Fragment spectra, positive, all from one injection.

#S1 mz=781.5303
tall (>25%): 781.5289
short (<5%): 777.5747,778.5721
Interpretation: Best ion formula, uncertain: C38H78NaO14+. This ion alone may not settle the call. Retention 381 s.

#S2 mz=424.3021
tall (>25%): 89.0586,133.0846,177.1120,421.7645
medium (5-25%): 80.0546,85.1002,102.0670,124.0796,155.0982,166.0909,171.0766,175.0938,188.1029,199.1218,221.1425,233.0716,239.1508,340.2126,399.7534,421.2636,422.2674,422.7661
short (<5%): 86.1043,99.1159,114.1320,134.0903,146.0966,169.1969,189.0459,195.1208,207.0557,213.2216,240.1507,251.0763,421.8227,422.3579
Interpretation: Small ions: 89.0586 C4H9O2+, 85.1002 C6H13+. Formula: undetermined. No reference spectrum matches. Retention 381 s.

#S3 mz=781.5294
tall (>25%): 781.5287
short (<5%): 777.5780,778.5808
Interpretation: Best ion formula, uncertain: C38H78NaO14+. This ion alone may not settle the call. Retention 381 s.

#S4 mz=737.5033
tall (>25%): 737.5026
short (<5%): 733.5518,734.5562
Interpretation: Best ion formula, uncertain: C36H74NaO13+. A better scan would help confirm this. Retention 381 s.

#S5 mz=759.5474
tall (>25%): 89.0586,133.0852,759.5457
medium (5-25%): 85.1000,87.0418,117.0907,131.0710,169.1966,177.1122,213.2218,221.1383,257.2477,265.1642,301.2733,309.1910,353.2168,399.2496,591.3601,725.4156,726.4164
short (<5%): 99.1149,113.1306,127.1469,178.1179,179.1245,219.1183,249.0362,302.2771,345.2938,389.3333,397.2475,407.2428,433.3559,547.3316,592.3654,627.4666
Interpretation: [M+H]+ of C38H78O14; a weak lead is CCCCCCCCCCCCOCCOCCOCCOCCOCCOCCOCCOCCOCCOCCOCCOCCOCCO or something close to it. Likely class: Organooxygen compounds. Retention 381 s.
Candidates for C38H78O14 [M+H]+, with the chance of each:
- CCCCCCCCCCCCOCCOCCOCCOCCOCCOCCOCCOCCOCCOCCOCCOCCOCCO, p=0.38
- other, p=0.62
Assigned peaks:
- m/z 759.5457 precursor
- m/z 627.4666 C32H67O11+ loss of C6H12O3
- m/z 407.2428 C23H35O6+
- m/z 399.2496 C25H35O4+
- m/z 353.2168 C16H33O8+
- m/z 301.2733 C18H37O3+
- m/z 265.1642 C12H25O6+
- m/z 221.1383 C10H21O5+
- m/z 177.1122 C8H17O4+
- m/z 133.0852 C6H13O3+
- m/z 117.0907 C6H13O2+
- m/z 89.0586 C4H9O2+
- m/z 85.1000 C6H13+

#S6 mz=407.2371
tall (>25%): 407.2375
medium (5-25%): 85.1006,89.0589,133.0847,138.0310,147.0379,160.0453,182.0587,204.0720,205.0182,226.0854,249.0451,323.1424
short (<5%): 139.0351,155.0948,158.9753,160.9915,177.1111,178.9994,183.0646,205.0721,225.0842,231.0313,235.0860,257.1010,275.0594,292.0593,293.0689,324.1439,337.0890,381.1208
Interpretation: Small ions: 89.0589 C4H9O2+, 85.1006 C6H13+. Formula: undetermined. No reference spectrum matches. Retention 382 s.

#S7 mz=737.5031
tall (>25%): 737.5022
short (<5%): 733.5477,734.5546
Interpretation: Best ion formula, uncertain: C36H74NaO13+. A better scan would help confirm this. Retention 382 s.

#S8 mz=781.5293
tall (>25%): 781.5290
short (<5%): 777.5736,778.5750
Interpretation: Best ion formula, uncertain: C38H78NaO14+. This ion alone may not settle the call. Retention 382 s.

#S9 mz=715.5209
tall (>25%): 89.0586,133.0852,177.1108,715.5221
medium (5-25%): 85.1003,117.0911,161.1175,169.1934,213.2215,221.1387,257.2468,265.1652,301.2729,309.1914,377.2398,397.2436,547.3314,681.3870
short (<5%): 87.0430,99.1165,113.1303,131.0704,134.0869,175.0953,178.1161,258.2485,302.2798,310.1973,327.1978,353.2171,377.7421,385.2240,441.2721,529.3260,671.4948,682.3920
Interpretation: Small ions: 133.0852 C6H13O3+, 131.0704 C6H11O3+, 117.0911 C6H13O2+, 99.1165 C7H15+, 89.0586 C4H9O2+, 87.0430 C4H7O2+, 85.1003 C6H13+. Formula: undetermined. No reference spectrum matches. Retention 382 s.

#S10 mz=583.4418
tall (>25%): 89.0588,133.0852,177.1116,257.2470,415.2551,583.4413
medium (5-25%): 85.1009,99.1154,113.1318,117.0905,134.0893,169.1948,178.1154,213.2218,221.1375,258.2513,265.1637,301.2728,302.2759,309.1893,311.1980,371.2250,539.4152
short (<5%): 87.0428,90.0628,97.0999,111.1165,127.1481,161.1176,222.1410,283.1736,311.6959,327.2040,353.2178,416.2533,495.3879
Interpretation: [M+H]+ of C30H62O10; a weak lead is Polidocanol, CCCCCCCCCCCCOCCOCCOCCOCCOCCOCCOCCOCCOCCO or something close to it. Likely class: Organooxygen compounds. Retention 384 s.
Candidates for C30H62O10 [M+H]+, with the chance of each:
- Polidocanol, CCCCCCCCCCCCOCCOCCOCCOCCOCCOCCOCCOCCOCCO, p=0.58
- other, p=0.42
Assigned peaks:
- m/z 583.4413 precursor
- m/z 539.4152 C28H59O9+ loss of C2H4O
- m/z 495.3879 C26H55O8+ loss of C4H8O2
- m/z 371.2250 C16H35O9+
- m/z 311.1980 C21H27O2+
- m/z 309.1893 C14H29O7+
- m/z 301.2728 C18H37O3+
- m/z 265.1637 C12H25O6+
- m/z 257.2470 C16H33O2+
- m/z 221.1375 C10H21O5+
- m/z 177.1116 C8H17O4+
- m/z 169.1948 C12H25+
- m/z 133.0852 C6H13O3+
- m/z 117.0905 C6H13O2+
- m/z 113.1318 C8H17+
- m/z 89.0588 C4H9O2+
- m/z 87.0428 C4H7O2+
- m/z 85.1009 C6H13+

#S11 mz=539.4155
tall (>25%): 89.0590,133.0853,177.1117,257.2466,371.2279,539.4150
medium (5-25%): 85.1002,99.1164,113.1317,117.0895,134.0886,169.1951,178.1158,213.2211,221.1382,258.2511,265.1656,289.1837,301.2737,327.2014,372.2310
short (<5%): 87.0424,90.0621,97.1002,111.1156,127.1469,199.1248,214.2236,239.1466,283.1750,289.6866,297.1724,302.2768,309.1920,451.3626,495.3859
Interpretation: [M+H]+ of C28H58O9; a weak lead is Octaethylene glycol monododecyl ether, CCCCCCCCCCCCOCCOCCOCCOCCOCCOCCOCCOCCO or something close to it. Likely class: Organooxygen compounds. Retention 385 s.
Candidates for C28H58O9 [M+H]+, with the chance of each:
- Octaethylene glycol monododecyl ether, CCCCCCCCCCCCOCCOCCOCCOCCOCCOCCOCCOCCO, p=0.51
- other, p=0.49
Assigned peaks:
- m/z 539.4150 precursor
- m/z 495.3859 C26H55O8+ loss of C2H4O
- m/z 451.3626 C24H51O7+ loss of C4H8O2
- m/z 327.2014 C14H31O8+
- m/z 301.2737 C18H37O3+
- m/z 257.2466 C16H33O2+
- m/z 221.1382 C10H21O5+
- m/z 213.2211 C14H29O+
- m/z 177.1117 C8H17O4+
- m/z 169.1951 C12H25+
- m/z 133.0853 C6H13O3+
- m/z 127.1469 C9H19+
- m/z 113.1317 C8H17+
- m/z 99.1164 C7H15+
- m/z 89.0590 C4H9O2+
- m/z 85.1002 C6H13+

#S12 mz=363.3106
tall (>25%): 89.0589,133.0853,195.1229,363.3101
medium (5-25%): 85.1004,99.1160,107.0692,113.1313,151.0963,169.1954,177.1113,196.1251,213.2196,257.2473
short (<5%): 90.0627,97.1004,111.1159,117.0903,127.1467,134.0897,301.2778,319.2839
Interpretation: [M+H]+ of C20H42O5; a weak lead is 3,6,9,12-Tetraoxatetracosan-1-ol, CCCCCCCCCCCCOCCOCCOCCOCCO or something close to it. Likely class: Organooxygen compounds. Retention 388 s.
Candidates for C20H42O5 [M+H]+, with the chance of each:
- 3,6,9,12-Tetraoxatetracosan-1-ol, CCCCCCCCCCCCOCCOCCOCCOCCO, p=0.41
- other, p=0.59
Assigned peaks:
- m/z 363.3101 precursor
- m/z 257.2473 C16H33O2+ loss of C4H10O3
- m/z 213.2196 C14H29O+ loss of C6H14O4
- m/z 195.1229 C8H19O5+ loss of C12H24
- m/z 151.0963 C6H15O4+
- m/z 113.1313 C8H17+
- m/z 107.0692 C4H11O3+
- m/z 99.1160 C7H15+
- m/z 85.1004 C6H13+

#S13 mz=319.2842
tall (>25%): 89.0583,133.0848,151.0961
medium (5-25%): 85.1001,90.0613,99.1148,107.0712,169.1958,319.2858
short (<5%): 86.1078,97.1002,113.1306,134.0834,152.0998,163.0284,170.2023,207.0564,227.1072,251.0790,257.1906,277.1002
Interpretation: C18H39O4+; most likely C18H38O4 as [M+H]+. No structure assigned. A better scan would help confirm this. Retention 389 s.
Assigned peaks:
- m/z 319.2858 precursor
- m/z 151.0961 C6H15O4+ loss of C12H24
- m/z 97.1002 C7H13+
- m/z 85.1001 C6H13+

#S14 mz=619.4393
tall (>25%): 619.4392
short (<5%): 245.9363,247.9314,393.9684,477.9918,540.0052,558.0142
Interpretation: Best ion formula, uncertain: C31H64NaO10+. This ion alone may not settle the call. Retention 390 s.

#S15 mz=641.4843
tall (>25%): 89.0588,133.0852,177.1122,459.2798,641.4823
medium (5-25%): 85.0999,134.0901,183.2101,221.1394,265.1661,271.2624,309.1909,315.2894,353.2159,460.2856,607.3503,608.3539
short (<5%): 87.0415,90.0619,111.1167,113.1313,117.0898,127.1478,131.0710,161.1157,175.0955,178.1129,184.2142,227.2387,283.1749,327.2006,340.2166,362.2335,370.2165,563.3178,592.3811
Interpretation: [M+H]+ of C33H68O11; a weak lead is C13-Alcohol-10-ethoxylate, CCCCCCCCCCCCCOCCOCCOCCOCCOCCOCCOCCOCCOCCOCCO or something close to it. Likely class: Organooxygen compounds. Retention 390 s.
Candidates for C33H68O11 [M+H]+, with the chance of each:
- C13-Alcohol-10-ethoxylate, CCCCCCCCCCCCCOCCOCCOCCOCCOCCOCCOCCOCCOCCOCCO, p=0.34
- CC(C)CCCCCCCCCCOCCOCCOCCOCCOCCOCCOCCOCCOCCOCCO, p=0.03
- other, p=0.63
Assigned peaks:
- m/z 641.4823 precursor
- m/z 459.2798 C20H43O11+ loss of C13H26
- m/z 353.2159 C16H33O8+
- m/z 327.2006 C14H31O8+
- m/z 315.2894 C19H39O3+
- m/z 309.1909 C14H29O7+
- m/z 283.1749 C12H27O7+
- m/z 271.2624 C17H35O2+
- m/z 183.2101 C13H27+
- m/z 177.1122 C8H17O4+
- m/z 175.0955 C8H15O4+
- m/z 161.1157 C8H17O3+
- m/z 133.0852 C6H13O3+
- m/z 127.1478 C9H19+
- m/z 117.0898 C6H13O2+
- m/z 113.1313 C8H17+
- m/z 111.1167 C8H15+
- m/z 89.0588 C4H9O2+
- m/z 85.0999 C6H13+
